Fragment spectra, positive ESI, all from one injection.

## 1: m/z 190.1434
> 190.143 / 100 C9H20NO3+ (precursor)
> 128.107 / 70 C7H14NO+ (loss of C2H6O2)
> 130.064 / 44
> 104.992 / 6
> 172.074 / 6
> 71.075 / 6
> 142.120 / 5
> 103.059 / 5
> 172.133 / 5 C9H18NO2+ (loss of H2O)
> 110.096 / 4 C7H12N+ (loss of C2H8O3)
> 70.069 / 4
> 173.118 / 3 C9H17O3+ (loss of NH3)
Annotation: Ion formula probably C9H20NO3+. tR 22 s.

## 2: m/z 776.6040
> 385.274 / 100
> 392.292 / 39
> 635.537 / 19
> 184.074 / 7
> 508.283 / 4
> 294.315 / 4 C20H40N+
Annotation: Tentatively the lipid HexCer 38:2;O2 (C44H83NO8, [M+Na]+). Another ion of the same compound would help confirm this. tR 432 s.

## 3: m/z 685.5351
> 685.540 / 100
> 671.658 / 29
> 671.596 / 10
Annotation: The ion is C41H74NaO6+. Another ion of the same compound would help confirm this. tR 512 s.

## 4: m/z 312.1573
> 312.158 / 100 C19H22NO3+ (precursor)
> 118.087 / 83 C5H12NO2+ (loss of C14H10O)
> 227.070 / 63 C14H11O3+ (loss of C5H11N)
> 169.065 / 51 C12H9O+ (loss of C7H13NO2)
> 141.070 / 34 C11H9+ (loss of C8H13NO3)
> 199.074 / 23
> 112.077 / 16
> 197.061 / 12 C13H9O2+ (loss of C6H13NO)
> 295.227 / 10
> 115.055 / 9 C9H7+ (loss of C10H15NO3)
> 164.110 / 5
> 86.099 / 4
> 227.094 / 3
Annotation: [M+H]+ of C19H21NO3; best candidate, uncertain: Piperettine, O=C(C=CC=CC=Cc1ccc2c(c1)OCO2)N1CCCCC1. Class: Benzodioxoles. tR 48 s.
Possible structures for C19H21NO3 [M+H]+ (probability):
  Piperettine, O=C(C=CC=CC=Cc1ccc2c(c1)OCO2)N1CCCCC1 (0.69)
  other (0.31)

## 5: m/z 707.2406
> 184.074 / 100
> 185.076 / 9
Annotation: Ranked ion formulas (unconfirmed): C34H40N2NaO13+ (score 0.08, explains 80%). tR 352 s.

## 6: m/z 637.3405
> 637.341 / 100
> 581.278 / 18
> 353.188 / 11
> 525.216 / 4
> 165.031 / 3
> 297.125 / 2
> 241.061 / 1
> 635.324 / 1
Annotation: Precursor loses C4H8 to 581.278. Ranked ion formulas (unconfirmed): C34H55O7P2+ (score 0.50, explains 95%). tR 202 s.

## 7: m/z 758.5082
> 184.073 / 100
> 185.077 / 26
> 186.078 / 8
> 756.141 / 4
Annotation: Tentatively the lipid PC 31:0 (C39H78NO8P, [M+K]+). Another ion of the same compound would help confirm this. tR 358 s.

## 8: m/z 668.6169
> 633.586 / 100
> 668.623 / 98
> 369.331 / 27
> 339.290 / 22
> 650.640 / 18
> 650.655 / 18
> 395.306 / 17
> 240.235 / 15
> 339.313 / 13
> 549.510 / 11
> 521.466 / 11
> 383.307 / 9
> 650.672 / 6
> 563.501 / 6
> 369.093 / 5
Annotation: Ranked ion formulas (unconfirmed): C41H82NO5+ (score 0.36, explains 38%). tR 515 s.

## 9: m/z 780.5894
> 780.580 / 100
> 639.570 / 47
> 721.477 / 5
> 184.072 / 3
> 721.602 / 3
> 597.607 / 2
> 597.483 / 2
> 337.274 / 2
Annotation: Precursor loses C2H8NO4P to 639.570. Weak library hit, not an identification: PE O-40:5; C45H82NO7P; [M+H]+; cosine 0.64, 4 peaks. tR 445 s.

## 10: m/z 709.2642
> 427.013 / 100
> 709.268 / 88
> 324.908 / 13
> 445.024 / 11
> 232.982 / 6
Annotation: Not annotated. tR 150 s.

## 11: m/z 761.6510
> 761.651 / 100 C43H90N2O6P+ (precursor)
> 184.073 / 40 C5H15NO4P+
Annotation: C43H90N2O6P+; most likely C43H89N2O6P as [M+H]+. No structure assigned. tR 443 s.

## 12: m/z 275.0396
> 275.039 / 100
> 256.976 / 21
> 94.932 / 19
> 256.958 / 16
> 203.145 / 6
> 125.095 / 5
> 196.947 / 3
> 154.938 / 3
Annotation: Reads as inorganic or metal-containing ion. tR 27 s.

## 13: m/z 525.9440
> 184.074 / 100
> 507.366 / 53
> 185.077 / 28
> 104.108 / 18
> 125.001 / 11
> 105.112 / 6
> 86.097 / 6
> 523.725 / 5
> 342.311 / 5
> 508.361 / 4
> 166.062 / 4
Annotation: Small ions: 104.108 C5H14NO+, 86.097 C5H12N+. Possible markers: 104.108 (choline). tR 143 s.

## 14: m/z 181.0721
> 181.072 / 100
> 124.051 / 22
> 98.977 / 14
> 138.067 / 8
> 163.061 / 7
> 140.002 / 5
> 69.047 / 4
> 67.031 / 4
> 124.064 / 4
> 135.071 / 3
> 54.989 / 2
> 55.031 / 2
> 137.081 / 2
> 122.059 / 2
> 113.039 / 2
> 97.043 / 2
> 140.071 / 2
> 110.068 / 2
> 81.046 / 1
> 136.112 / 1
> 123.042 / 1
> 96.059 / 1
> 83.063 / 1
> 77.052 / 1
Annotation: C7H9N4O2+; most likely C7H8N4O2 as [M+H]+. No structure assigned. tR 22 s.

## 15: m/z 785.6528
> 785.644 / 100
> 184.073 / 73 C5H15NO4P+
> 185.077 / 8
Annotation: C45H90N2O6P+; most likely C45H89N2O6P as [M+H]+. No structure assigned. Class: Sphingolipids. tR 418 s.

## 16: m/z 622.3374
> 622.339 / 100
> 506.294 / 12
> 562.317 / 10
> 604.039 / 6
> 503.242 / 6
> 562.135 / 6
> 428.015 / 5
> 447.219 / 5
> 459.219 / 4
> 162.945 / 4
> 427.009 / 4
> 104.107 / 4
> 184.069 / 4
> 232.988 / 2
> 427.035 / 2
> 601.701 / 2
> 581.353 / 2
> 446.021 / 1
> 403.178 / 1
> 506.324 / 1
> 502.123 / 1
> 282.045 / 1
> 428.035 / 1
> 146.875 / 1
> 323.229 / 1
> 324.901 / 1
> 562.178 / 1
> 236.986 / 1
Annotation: Precursor loses C2H4O2 to 562.317. Small ions: 104.107 C5H14NO+. Possible markers: 104.107 (choline). tR 134 s.

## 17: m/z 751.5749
> 751.571 / 100 C41H81N2NaO6P+ (precursor)
> 692.499 / 26 C38H72NNaO6P+ (loss of C3H9N)
> 568.506 / 20
> 478.324 / 3 C22H50NNaO6P+
> 549.500 / 2
> 476.324 / 1
> 476.299 / 1
Annotation: C41H81N2NaO6P+; most likely C41H81N2O6P as [M+Na]+. No structure assigned. Class: Sphingolipids. tR 362 s.

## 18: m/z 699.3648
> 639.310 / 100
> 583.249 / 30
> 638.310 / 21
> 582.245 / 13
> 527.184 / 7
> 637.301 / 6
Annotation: No confident match or formula. tR 159 s.

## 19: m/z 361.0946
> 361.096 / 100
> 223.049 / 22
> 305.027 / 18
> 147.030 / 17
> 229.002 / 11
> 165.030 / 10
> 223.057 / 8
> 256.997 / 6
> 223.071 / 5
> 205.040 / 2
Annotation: Ion formula probably C15H23O6P2+. Possibly formed in the source. tR 276 s.

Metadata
Source: Homo sapiens
Study design: Plasma from obese breast cancer survivors in a clinical weight loss study (low carbohydrate or low fat diet) was profiled by LC-MS, alongside rat plasma and mammary fat pad tissue from a parallel weight loss model.
Run details: material: plasma; method: QTOF positive mode
Project: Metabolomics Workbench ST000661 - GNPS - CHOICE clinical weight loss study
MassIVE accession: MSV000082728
